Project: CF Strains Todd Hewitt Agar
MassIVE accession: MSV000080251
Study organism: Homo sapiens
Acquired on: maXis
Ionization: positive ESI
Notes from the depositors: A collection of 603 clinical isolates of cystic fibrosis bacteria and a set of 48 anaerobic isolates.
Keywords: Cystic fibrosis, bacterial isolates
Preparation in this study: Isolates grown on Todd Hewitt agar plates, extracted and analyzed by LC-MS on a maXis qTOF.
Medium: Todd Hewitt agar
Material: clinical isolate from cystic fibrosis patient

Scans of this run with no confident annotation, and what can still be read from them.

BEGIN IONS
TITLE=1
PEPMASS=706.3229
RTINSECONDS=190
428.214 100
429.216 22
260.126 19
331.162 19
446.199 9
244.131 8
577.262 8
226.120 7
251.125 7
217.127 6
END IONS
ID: Ion C32H48N7O9S+, likely [M+H]+ of C32H47N7O9S; structure open. Likely class: Polypeptides. A better scan would help confirm this.
Chance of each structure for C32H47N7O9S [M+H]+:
- CSCCC(N)C(=O)NC(Cc1ccccc1)C(=O)N1CCCC1C(=O)N1CCCC1C(=O)NC(CCC(N)=O)C(=O)NC(CO)C(=O)O (in silico): 17%
- other: 83%

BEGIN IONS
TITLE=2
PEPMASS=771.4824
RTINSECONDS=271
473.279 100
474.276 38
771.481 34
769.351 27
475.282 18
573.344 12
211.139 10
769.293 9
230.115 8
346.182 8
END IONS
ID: Best ion formula, uncertain: C40H64N7O8+. The selected precursor is its M+1 isotope peak.

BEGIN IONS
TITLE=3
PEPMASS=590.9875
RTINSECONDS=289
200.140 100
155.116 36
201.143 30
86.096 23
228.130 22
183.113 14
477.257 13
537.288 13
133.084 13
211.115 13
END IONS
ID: Fragments with one fitting formula: 86.096 C5H12N+. Commonly read as 86.096 (leucine or isoleucine immonium), though other structures fit. Formula: undetermined. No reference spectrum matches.

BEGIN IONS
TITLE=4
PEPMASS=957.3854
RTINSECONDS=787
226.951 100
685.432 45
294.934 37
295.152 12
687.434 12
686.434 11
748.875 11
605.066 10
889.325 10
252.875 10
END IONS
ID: Precursor loses C5H8 to 889.325. Formula: undetermined. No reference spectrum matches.
